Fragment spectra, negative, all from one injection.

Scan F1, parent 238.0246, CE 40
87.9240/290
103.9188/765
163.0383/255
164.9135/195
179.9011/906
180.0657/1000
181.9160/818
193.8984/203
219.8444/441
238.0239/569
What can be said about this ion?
Likely inorganic or metal-containing ion. The spectrum may be mixed. Observed at 2.5 min.

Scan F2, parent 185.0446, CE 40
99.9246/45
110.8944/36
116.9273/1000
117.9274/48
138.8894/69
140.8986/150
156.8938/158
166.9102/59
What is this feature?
Likely inorganic or metal-containing ion. The spectrum may be mixed. Observed at 2.5 min.

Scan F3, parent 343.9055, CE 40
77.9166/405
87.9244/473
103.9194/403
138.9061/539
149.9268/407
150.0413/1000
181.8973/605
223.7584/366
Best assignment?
Likely inorganic or metal-containing ion. The spectrum may be mixed. Observed at 2.5 min.

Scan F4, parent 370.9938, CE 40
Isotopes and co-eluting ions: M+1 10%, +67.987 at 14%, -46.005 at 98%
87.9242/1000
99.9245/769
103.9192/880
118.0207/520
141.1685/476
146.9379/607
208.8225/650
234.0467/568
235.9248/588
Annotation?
Likely inorganic or metal-containing ion. Observed at 2.6 min.

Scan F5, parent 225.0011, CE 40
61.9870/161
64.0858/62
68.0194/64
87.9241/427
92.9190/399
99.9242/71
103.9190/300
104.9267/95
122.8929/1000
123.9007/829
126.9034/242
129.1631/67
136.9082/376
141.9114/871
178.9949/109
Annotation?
Likely inorganic or metal-containing ion. The spectrum may be mixed. Observed at 2.6 min.

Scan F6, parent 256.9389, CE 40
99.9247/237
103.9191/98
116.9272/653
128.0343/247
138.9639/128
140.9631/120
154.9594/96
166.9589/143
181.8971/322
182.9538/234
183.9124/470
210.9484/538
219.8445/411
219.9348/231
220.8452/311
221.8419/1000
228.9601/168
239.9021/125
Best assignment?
Likely inorganic or metal-containing ion. The spectrum may be mixed. Observed at 2.6 min.

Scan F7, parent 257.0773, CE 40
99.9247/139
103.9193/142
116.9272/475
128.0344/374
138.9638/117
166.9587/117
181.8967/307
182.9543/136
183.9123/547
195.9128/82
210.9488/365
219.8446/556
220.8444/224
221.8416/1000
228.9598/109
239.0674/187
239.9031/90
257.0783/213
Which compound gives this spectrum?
Best ion formula, uncertain: C10H13N2O6-. This spectrum alone may not be enough to confirm it. Much of the strong signal is not assigned to this ion. The spectrum may be mixed. Observed at 2.6 min.

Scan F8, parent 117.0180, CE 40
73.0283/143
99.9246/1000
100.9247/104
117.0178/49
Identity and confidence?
Likely inorganic or metal-containing ion. The spectrum may be mixed. Observed at 2.6 min.

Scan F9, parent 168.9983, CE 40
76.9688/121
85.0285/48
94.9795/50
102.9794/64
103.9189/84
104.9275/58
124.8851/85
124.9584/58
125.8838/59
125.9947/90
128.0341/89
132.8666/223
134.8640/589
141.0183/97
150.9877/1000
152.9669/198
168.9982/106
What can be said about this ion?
Likely inorganic or metal-containing ion. The spectrum may be mixed. Observed at 2.6 min.

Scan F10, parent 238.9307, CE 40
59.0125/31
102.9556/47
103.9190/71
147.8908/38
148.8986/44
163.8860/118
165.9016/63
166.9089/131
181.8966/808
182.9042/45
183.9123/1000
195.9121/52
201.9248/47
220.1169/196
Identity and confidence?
Likely inorganic or metal-containing ion. The spectrum may be mixed. Observed at 2.7 min.

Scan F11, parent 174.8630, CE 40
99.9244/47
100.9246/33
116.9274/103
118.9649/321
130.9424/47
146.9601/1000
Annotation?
Likely inorganic or metal-containing ion. The spectrum may be mixed. Observed at 2.8 min.

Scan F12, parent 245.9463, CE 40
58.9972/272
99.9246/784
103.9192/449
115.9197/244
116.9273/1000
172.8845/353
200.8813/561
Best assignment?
Likely inorganic or metal-containing ion. The spectrum may be mixed. Observed at 2.8 min.

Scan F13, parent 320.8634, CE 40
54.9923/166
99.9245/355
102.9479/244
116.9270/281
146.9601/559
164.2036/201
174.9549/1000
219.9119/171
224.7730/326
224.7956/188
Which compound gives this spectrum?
Likely inorganic or metal-containing ion. The spectrum may be mixed. Observed at 3.0 min.

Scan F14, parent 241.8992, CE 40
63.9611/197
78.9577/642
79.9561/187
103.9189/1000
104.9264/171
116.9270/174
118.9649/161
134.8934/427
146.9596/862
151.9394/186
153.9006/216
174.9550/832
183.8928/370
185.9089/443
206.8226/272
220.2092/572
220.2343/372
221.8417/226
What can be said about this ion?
Likely inorganic or metal-containing ion. The spectrum may be mixed. Observed at 3.1 min.

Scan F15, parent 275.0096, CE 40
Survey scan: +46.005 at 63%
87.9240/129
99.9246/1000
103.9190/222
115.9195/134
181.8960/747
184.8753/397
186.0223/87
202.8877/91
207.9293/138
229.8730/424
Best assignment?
Likely inorganic or metal-containing ion. Observed at 3.2 min.

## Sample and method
Source: Edwardsiella tarda
Acquired on: Agilent 6470A
Sample: time: 5 h; treatment: control (no arginine); medium: M9 minimal medium; strain: ATCC 15947; material: Bacterial cells; sample source: Wild-type
Study: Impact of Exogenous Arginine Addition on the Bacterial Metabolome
